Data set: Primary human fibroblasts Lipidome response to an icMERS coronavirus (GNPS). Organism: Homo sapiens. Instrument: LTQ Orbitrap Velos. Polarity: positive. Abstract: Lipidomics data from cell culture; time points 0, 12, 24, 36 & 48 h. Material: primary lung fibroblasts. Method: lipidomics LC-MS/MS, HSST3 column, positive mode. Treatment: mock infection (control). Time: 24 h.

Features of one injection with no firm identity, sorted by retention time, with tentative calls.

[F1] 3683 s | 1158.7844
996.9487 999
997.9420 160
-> Best ion formula, uncertain: C60H113NNaO18+. A better scan would help confirm this.

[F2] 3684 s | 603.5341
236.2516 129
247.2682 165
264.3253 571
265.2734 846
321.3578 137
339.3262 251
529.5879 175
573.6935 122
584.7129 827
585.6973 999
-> Composition C39H71O4+; not identified further. A better scan would help confirm this. Some main peaks are unassigned, so the spectrum may be mixed.

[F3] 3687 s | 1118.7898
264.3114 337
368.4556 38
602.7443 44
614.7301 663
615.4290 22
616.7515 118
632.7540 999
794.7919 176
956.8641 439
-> Composition C60H112NO17+; not identified further. A better scan would help confirm this. Some main peaks are unassigned, so the spectrum may be mixed.

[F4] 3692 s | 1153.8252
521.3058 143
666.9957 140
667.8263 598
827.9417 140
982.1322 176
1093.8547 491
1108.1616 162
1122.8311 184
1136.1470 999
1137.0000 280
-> Best ion formula, uncertain: C60H117N2O18+. This ion alone may not settle the call. Some main peaks are unassigned, so the spectrum may be mixed.

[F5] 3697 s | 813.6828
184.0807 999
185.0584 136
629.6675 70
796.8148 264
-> Best ion formula, uncertain: C47H94N2O6P+. A better scan would help confirm this.

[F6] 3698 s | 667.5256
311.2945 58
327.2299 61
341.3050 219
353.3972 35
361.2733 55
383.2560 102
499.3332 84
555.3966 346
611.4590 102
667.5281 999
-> Composition C41H72NaO5+; not identified further.

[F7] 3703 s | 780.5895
361.2998 209
389.3594 215
392.3368 570
393.2701 26
420.3648 999 C30H46N+
600.7645 36
639.6738 109
721.6292 59
745.7072 24
762.7510 261
-> Best ion formula, uncertain: C45H83NO7P+. Estimated probability 0.79.

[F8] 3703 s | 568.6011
97.1015 13 C7H13+
267.2686 36 C18H35O+
268.2722 37
282.3159 10 C19H40N+
296.3316 110 C20H42N+
298.3113 10 C19H40NO+
300.3265 157 C19H42NO+
312.3268 31 C20H42NO+
550.5927 39 C37H76NO+ (H2O lost)
568.6030 999 precursor
-> Best ion formula, uncertain: C37H78NO2+. A better scan would help confirm this. Estimated probability 0.68.

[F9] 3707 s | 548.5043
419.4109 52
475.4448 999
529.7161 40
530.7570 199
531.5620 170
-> Best ion formula, uncertain: C35H66NO3+. A better scan would help confirm this. Some main peaks are unassigned, so the spectrum may be mixed.

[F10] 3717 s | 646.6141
95.0858 588 C7H11+
98.0966 549
109.1014 758 C8H13+
111.1172 474 C8H15+
123.1169 617 C9H15+
138.1278 594
264.2689 632 C18H34N+
528.5519 999 C37H70N+
585.5736 840
591.3553 517
-> Best ion formula, uncertain: C42H80NO3+. A better scan would help confirm this. Estimated probability 0.77.

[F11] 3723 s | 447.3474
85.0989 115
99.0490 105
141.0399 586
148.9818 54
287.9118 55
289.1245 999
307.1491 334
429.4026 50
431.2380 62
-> Best ion formula, uncertain: C28H47O4+. Some main peaks are unassigned, so the spectrum may be mixed.

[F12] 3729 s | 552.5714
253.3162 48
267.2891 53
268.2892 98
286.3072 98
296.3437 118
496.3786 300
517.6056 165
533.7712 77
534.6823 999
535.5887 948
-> Best ion formula, uncertain: C36H74NO2+. A better scan would help confirm this.

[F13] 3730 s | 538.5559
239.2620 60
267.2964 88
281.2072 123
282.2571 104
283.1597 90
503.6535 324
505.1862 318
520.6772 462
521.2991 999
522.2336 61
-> Best ion formula, uncertain: C35H72NO2+. A better scan would help confirm this. Some main peaks are unassigned, so the spectrum may be mixed.

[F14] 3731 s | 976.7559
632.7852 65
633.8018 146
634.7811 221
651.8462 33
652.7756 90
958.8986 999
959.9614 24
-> Best ion formula, uncertain: C54H104NO13+. The selected precursor is its M+2 isotope peak.

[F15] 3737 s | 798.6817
184.0404 604 C11H6NO2+
309.2991 170
459.4345 205
618.8036 107
657.6807 552
738.9265 107
739.6433 999 C45H87O7+ (C2H5NO lost)
755.6239 192
780.7756 631
781.7849 91
-> Probably HexCer 41:1;O2, C47H91NO8, as [M+H]+. A better scan would help confirm this. Estimated probability 0.75.

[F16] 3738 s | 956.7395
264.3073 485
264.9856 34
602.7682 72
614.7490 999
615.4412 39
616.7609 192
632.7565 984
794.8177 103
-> Composition C54H102NO12+; not identified further. A better scan would help confirm this. Some main peaks are unassigned, so the spectrum may be mixed.

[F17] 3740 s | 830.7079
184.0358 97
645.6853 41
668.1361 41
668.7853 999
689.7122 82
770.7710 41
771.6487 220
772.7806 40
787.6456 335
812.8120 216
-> Best ion formula, uncertain: C48H97NO7P+. A better scan would help confirm this. Some main peaks are unassigned, so the spectrum may be mixed.

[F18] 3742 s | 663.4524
439.2046 36
495.2664 644 C30H40O4P+
551.3296 999 C34H48O4P+
607.3921 604 C38H56O4P+ (C4H8 lost)
663.4550 157 precursor
-> [M+H]+ of C42H63O4P; probably Tris(2,4-di-tert-butylphenyl)phosphate, CC(C)(C)c1ccc(OP(=O)(Oc2ccc(C(C)(C)C)cc2C(C)(C)C)Oc2ccc(C(C)(C)C)cc2C(C)(C)C)c(C(C)(C)C)c1 or a near isomer. Likely class: Organic phosphoric acids and derivatives. Estimated probability 0.75.
Possible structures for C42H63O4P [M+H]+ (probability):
Tris(2,4-di-tert-butylphenyl)phosphate, CC(C)(C)c1ccc(OP(=O)(Oc2ccc(C(C)(C)C)cc2C(C)(C)C)Oc2ccc(C(C)(C)C)cc2C(C)(C)C)c(C(C)(C)C)c1 (0.40)
tris(3,5-ditert-butylphenyl) phosphate, CC(C)(C)c1cc(OP(=O)(Oc2cc(C(C)(C)C)cc(C(C)(C)C)c2)Oc2cc(C(C)(C)C)cc(C(C)(C)C)c2)cc(C(C)(C)C)c1 (0.04)
something else (0.56)

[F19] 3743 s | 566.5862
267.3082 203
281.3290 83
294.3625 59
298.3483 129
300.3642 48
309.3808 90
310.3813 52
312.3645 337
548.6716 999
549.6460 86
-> Composition C37H76NO2+; not identified further. A better scan would help confirm this.

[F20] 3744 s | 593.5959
310.3252 626
310.9586 58
327.3751 999 C21H47N2+
328.0106 49
574.9332 32
575.7269 404
576.7203 61
-> Best ion formula, uncertain: C38H77N2O2+. Estimated probability 0.63.

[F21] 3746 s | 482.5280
170.2058 39
226.2592 82
254.2840 48 C17H36N+
296.3293 110 C20H42N+
300.3741 32
314.3753 26
328.3718 29
426.5214 20
463.7077 35
465.5310 999
-> Best ion formula, uncertain: C32H68NO+. A better scan would help confirm this. Estimated probability 0.64.

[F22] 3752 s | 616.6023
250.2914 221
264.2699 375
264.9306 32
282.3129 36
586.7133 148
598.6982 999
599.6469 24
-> Composition C41H78NO2+; not identified further. A better scan would help confirm this. Some main peaks are unassigned, so the spectrum may be mixed.

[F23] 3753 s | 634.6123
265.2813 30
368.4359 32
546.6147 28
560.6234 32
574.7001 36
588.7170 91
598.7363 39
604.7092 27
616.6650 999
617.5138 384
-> Composition C41H80NO3+; not identified further. A better scan would help confirm this. Some main peaks are unassigned, so the spectrum may be mixed.

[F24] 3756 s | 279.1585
149.0235 999 C8H5O3+
-> Tentatively Dibutyl phthalate, CCCCOC(=O)c1ccccc1C(=O)OCCCC or a related isomer (C16H22O4, [M+H]+). Likely class: Benzene and substituted derivatives. Estimated probability 0.52.
Possible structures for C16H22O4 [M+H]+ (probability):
Dibutyl phthalate, CCCCOC(=O)c1ccccc1C(=O)OCCCC (0.52)
Diisobutyl phthalate, CC(C)COC(=O)c1ccccc1C(=O)OCC(C)C (0.07)
MEHP, CCCCC(CC)COC(=O)c1ccccc1C(=O)O (0.05)
something else (0.36)

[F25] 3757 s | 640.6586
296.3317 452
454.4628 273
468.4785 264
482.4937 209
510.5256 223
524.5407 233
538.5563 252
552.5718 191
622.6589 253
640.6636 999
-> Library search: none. Candidate ion formulas, none certain: C41H86NO3+ (score 0.20, explains 94%).

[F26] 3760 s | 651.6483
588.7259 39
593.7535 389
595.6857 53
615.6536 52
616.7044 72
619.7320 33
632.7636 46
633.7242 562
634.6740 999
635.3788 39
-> Reads as inorganic or metal-containing ion. A better scan would help confirm this. Estimated probability 0.73.

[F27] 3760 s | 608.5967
109.1014 58 C8H13+
111.1173 48 C8H15+
267.2693 46 C18H35O+
296.3314 373 C20H42N+
352.3937 321 C24H50N+
496.2699 205
552.3318 82
590.6077 146
590.6792 182
608.6044 999 precursor
-> Probably Cer 39:1;O2, C39H77NO3, as [M+H]+. Estimated probability 0.76.

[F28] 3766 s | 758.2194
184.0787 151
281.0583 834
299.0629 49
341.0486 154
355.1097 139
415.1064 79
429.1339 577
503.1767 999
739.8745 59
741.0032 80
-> Reads as siloxane background ion. A better scan would help confirm this. Estimated probability 0.93.

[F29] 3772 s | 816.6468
184.0291 999
184.9625 185
186.0460 28
632.6715 54 C43H86NO+
676.6938 34
757.8893 31
758.8380 43
799.8453 104
800.8347 26
-> Best ion formula, uncertain: C46H91NO8P+. A better scan would help confirm this. Estimated probability 0.67.

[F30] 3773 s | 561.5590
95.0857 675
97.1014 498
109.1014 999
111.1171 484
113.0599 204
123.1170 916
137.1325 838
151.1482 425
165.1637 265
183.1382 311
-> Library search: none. Candidate ion formulas, none certain: C38H73O2+ (score 0.87, explains 100%). Under C38H73O2+: peaks explained: 183.1382 C11H19O2+, 165.1637 C12H21+, 151.1482 C11H19+, 137.1325 C10H17+, 123.1170 C9H15+, 113.0599 C6H9O2+, 111.1171 C8H15+, 109.1014 C8H13+, 97.1014 C7H13+, 95.0857 C7H11+.
